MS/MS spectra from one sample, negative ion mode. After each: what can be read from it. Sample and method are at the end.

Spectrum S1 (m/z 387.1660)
strong (>30%): 59.014 [C2H3O2-] 87.009 [C3H3O3-]
medium (5-30%): 61.079 117.143
Which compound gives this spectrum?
Tentative composition C18H27O9-. This scan alone may not settle the call. Estimated probability 0.90. The spectrum may be mixed. Observed at 8.3 min. CE 30.

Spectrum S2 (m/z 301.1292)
strong (>30%): 59.014 [C2H3O2-]
medium (5-30%): 72.993 [C2HO3-] 87.009 [C3H3O3-] 105.915 193.965
What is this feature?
Tentative composition C14H21O7-. Estimated probability 0.64. The spectrum may be mixed. Observed at 8.3 min. CE 30.

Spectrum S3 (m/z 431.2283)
strong (>30%): 59.014 [C2H3O2-]
medium (5-30%): 87.009 [C3H3O3-] 97.066 [C6H9O-]
Identity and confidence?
Tentative composition C21H35O9-. Estimated probability 0.87. Observed at 8.3 min. CE 30.

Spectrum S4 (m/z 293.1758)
strong (>30%): 92.025 130.988 193.160 [C13H21O-] 249.185 [C16H25O2- (loss of CO2)]
Identity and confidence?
Ion C17H25O4-, likely [M-H]- of C17H26O4; structure open. Estimated probability 0.72. Observed at 8.3 min. CE 30.

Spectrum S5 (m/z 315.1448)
strong (>30%): 59.014 [C2H3O2-] 315.146 [precursor]
medium (5-30%): 57.035 [C3H5O-] 87.009 [C3H3O3-] 98.081 143.072 [C7H11O3-]
Identity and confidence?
Tentative composition C15H23O7-. This scan alone may not settle the call. Estimated probability 0.84. Observed at 8.3 min. CE 30.

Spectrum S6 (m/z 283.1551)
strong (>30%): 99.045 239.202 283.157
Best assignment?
Tentative composition C15H23O5-. The spectrum may be mixed. Observed at 8.3 min. CE 30.

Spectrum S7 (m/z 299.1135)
strong (>30%): 59.014 [C2H3O2-] 71.013 [C3H3O2-] 73.030 [C3H5O2-] 87.009 [C3H3O3-] 113.061 [C6H9O2-] 217.005 281.214
Identity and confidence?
Tentative composition C14H19O7-. This scan alone may not settle the call. Estimated probability 0.89. The spectrum may be mixed. Observed at 8.3 min. CE 30.

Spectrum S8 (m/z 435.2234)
strong (>30%): 59.014 [C2H3O2-] 87.009 [C3H3O3-] 89.911 97.066 [C6H9O-] 115.079 135.973 187.005 211.105
What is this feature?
Tentative composition C20H35O10-. This scan alone may not settle the call. Estimated probability 0.83. Observed at 8.3 min. CE 30.

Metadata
Organism or sample type: Caenorhabditis elegans
Mass spectrometer: Thermo Orbitrap ID-X Tribrid
This injection: material: whole worms (day 1 adults); genotype: osm-8(dr170) ptr-23(dr180) double mutant; time: day 1 adult; medium: NGM plates with OP50, 51 mM NaCl; method: negative mode lipidomics, C18; chromatography: Reversed phase; Thermo Accucore Vanquish C18+ UHPLC (100 x 2.1mm, 1.5um)
Project: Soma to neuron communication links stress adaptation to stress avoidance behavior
